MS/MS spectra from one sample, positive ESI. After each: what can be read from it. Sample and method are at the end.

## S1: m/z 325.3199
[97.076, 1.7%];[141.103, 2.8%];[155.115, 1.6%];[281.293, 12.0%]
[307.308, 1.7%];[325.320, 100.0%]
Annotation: Likely formula C20H40N2O ([M+H]+, ion C20H41N2O+). Confidence 0.75. tR 471 s.
Structure candidates for C20H40N2O [M+H]+, most likely first: 2-(2-pentadecyl-4,5-dihydroimidazol-1-yl)ethanol, CCCCCCCCCCCCCCCC1=NCCN1CCO, p=0.20; something else, p=0.80
Fragment ions: 325.320 C20H41N2O+ precursor; 307.308 C20H39N2+; 281.293 C18H37N2+; 141.103 C7H13N2O+; 97.076 C5H9N2+

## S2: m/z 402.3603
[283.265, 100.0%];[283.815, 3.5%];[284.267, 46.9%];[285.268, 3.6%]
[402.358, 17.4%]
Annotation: Ion formula probably C23H48NO4+. Confidence 0.63. tR 488 s.
Structure candidates for C23H48NO4 [M]+, most likely first: 2-hexadecanoyloxyethyl-bis(2-hydroxyethyl)-methylazanium, CCCCCCCCCCCCCCCC(=O)OCC[N+](C)(CCO)CCO, p=0.47; something else, p=0.53
Fragment ions: 402.358 C23H48NO4+ precursor; 283.265 C18H35O2+

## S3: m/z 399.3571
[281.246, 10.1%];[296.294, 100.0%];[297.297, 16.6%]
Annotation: Likely pendecamaine, CCCCCCCCCCCCCCCC(=O)NCCC[N+](C)(C)CC(=O)[O-] or a close isomer (C23H46N2O3, [M+H]+). Confidence 0.80. tR 467 s.
Structure candidates for C23H46N2O3 [M+H]+, most likely first: pendecamaine, CCCCCCCCCCCCCCCC(=O)NCCC[N+](C)(C)CC(=O)[O-], p=0.80; something else, p=0.20
Fragment ions: 296.294 C19H38NO+; 281.246 C18H33O2+

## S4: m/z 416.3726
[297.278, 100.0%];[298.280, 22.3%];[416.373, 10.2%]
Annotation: Ion formula probably C24H50NO4+. Confidence 0.75. tR 506 s.
Structure candidates for C24H50NO4 [M]+, most likely first: CCCCCCCCCCCCCCCCC(=O)OCC[N+](C)(CCO)CCO (in silico), p=0.11; something else, p=0.89
Fragment ions: 416.373 C24H50NO4+ precursor; 297.278 C19H37O2+

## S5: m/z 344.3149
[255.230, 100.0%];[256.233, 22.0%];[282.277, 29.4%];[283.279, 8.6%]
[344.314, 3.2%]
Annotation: Ion formula probably C20H42NO3+. Confidence 0.74. tR 460 s.
Fragment ions: 344.314 C20H42NO3+ precursor; 282.277 C18H36NO+; 255.230 C16H31O2+

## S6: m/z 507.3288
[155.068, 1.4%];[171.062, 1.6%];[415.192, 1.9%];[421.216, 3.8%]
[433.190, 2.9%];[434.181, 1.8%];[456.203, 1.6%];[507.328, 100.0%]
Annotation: Ion formula probably C29H47O7+. tR 510 s.

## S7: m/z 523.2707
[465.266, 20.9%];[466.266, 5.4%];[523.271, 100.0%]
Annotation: Ion formula probably C22H44NaO12+. Confidence 0.54. tR 257 s.

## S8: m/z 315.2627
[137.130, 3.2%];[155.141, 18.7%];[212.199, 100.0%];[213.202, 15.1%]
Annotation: Tentatively 2-[3-(decanoylamino)propyl-dimethylazaniumyl]acetate, CCCCCCCCCC(=O)NCCC[N+](C)(C)CC(=O)[O-] (C17H34N2O3, [M+H]+). Confidence 0.54. tR 328 s.
Structure candidates for C17H34N2O3 [M+H]+, most likely first: 2-[3-(decanoylamino)propyl-dimethylazaniumyl]acetate, CCCCCCCCCC(=O)NCCC[N+](C)(C)CC(=O)[O-], p=0.54; something else, p=0.46
Fragment ions: 212.199 C13H26NO+; 155.141 C10H19O+

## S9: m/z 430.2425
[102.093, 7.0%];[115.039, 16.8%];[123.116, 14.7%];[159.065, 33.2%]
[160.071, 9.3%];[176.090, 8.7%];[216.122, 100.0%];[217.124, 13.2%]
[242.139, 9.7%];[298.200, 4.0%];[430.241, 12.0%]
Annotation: [M+H]+ of C21H35NO8, probably COC(=O)CCC(=O)OCCN1C(C)(C)CC(OC(=O)CCC(=O)OC)CC1(C)C. Class: Carboxylic acids and derivatives. Confidence 0.78. tR 250 s.
Structure candidates for C21H35NO8 [M+H]+, most likely first: COC(=O)CCC(=O)OCCN1C(C)(C)CC(OC(=O)CCC(=O)OC)CC1(C)C, p=0.78; something else, p=0.22
Fragment ions: 430.241 C21H36NO8+ precursor; 242.139 C12H20NO4+; 216.122 C10H18NO4+; 159.065 C7H11O4+ (piece *CCOC(=O)CCC(=O)OC); 123.116 C9H15+; 115.039 C5H7O3+ (piece *C(=O)CCC(=O)OC); 102.093 C5H12NO+

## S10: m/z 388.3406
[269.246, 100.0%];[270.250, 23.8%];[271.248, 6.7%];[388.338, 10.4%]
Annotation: Likely formula C22H46NO4 ([M]+, ion C22H46NO4+). Confidence 0.73. tR 464 s.
Structure candidates for C22H46NO4 [M]+, most likely first: CCCCCCCCCCCCCCC(=O)OCC[N+](C)(CCO)CCO (in silico), p=0.14; CCCCCCCCCCCCCC(=O)OCCC[N+](C)(CCO)CCO (in silico), p=0.03; something else, p=0.83
Fragment ions: 388.338 C22H46NO4+ precursor; 269.246 C17H33O2+

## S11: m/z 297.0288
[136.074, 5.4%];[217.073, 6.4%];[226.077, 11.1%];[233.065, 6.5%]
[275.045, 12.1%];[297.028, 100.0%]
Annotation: Ion formula probably C13H10N2NaO3S+. tR 189 s.

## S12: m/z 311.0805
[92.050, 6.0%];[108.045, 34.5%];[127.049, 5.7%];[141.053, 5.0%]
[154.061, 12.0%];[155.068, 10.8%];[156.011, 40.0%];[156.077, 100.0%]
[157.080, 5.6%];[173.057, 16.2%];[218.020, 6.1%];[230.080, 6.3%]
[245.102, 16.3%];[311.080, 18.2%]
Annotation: [M+H]+ of C12H14N4O4S, probably Sulfadimethoxine, COc1cc(NS(=O)(=O)c2ccc(N)cc2)nc(OC)n1. Class: Benzene and substituted derivatives. Confidence 0.78. tR 288 s.
Structure candidates for C12H14N4O4S [M+H]+, most likely first: Sulfadimethoxine, COc1cc(NS(=O)(=O)c2ccc(N)cc2)nc(OC)n1, p=0.78; sulphamoprine, COc1cc(OC)nc(NS(=O)(=O)c2ccc(N)cc2)n1, p=0.09; Sulfadoxine, COc1ncnc(NS(=O)(=O)c2ccc(N)cc2)c1OC, p=0.05; something else, p=0.08
Fragment ions: 311.080 C12H15N4O4S+ precursor; 245.102 C12H13N4O2+; 173.057 C6H9N2O4+; 156.077 C6H10N3O2+ (piece *Nc1cc(OC)nc(OC)n1); 156.011 C6H6NO2S+ (piece *S(=O)(=O)c1ccc(N)cc1); 154.061 C6H8N3O2+ (piece *Nc1cc(OC)nc(OC)n1); 127.049 C5H7N2O2+; 108.045 C6H6NO+; 92.050 C6H6N+ (piece *c1ccc(N)cc1)

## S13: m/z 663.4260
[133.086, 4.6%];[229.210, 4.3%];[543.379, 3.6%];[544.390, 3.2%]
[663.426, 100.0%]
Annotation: [M+Na]+ of C32H64O12; a weak lead is CCCCCCCCCCCC(=O)OCCOCCOCCOCCOCCOCCOCCOCCOCCOCCO or something close to it. This scan alone may not settle the call. Confidence 0.57. tR 496 s.
Structure candidates for C32H64O12 [M+Na]+, most likely first: CCCCCCCCCCCC(=O)OCCOCCOCCOCCOCCOCCOCCOCCOCCOCCO, p=0.57; something else, p=0.43
Fragment ions: 663.426 C32H64NaO12+ precursor; 543.379 C26H55O11+; 133.086 C6H13O3+

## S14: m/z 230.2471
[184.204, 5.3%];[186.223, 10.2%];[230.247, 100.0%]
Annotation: Ion formula C14H32NO+; adduct and structure open. Confidence 0.99. tR 342 s.
Fragment ions: 230.247 C14H32NO+ precursor; 186.223 C12H28N+; 184.204 C12H26N+

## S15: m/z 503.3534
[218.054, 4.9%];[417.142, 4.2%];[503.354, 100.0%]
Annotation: Ion formula probably C27H51O8+. This ion alone may not settle the call. tR 494 s.

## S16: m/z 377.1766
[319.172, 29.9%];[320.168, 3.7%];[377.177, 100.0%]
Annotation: Ion formula probably C15H30NaO9+. Class: Carboxylic acids and derivatives. Confidence 0.77. tR 218 s.

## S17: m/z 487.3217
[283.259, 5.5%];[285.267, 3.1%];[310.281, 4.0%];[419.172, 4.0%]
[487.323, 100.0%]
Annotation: Ion formula probably C24H48NaO8+. This scan alone may not settle the call. tR 501 s.

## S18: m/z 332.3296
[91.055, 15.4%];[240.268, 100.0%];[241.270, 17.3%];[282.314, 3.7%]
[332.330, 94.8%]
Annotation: [M]+ of C23H42N; a weak lead is dodecyl-[(4-ethylphenyl)methyl]-dimethylazanium, CCCCCCCCCCCC[N+](C)(C)Cc1ccc(CC)cc1 or something close to it. This scan alone may not settle the call. Confidence 0.54. tR 503 s.
Structure candidates for C23H42N [M]+, most likely first: dodecyl-[(4-ethylphenyl)methyl]-dimethylazanium, CCCCCCCCCCCC[N+](C)(C)Cc1ccc(CC)cc1, p=0.54; something else, p=0.46
Fragment ions: 332.330 C23H42N+ precursor; 240.268 C16H34N+; 91.055 C7H7+

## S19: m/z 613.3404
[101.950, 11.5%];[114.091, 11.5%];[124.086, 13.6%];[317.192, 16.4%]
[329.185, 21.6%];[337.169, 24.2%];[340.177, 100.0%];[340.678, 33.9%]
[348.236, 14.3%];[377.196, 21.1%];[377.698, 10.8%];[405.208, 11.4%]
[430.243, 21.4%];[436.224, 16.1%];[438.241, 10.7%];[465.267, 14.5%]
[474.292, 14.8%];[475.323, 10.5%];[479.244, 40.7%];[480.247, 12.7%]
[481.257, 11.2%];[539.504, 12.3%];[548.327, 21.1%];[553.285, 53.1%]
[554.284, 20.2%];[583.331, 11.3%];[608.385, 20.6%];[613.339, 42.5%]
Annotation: Ion formula probably C26H54NaO14+. This ion alone may not settle the call. tR 249 s.

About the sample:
Source given for the study: Homo sapiens
Mass spectrometer: maXis
Sample: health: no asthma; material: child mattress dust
Data set: Mattress Dust
Tags: asthma
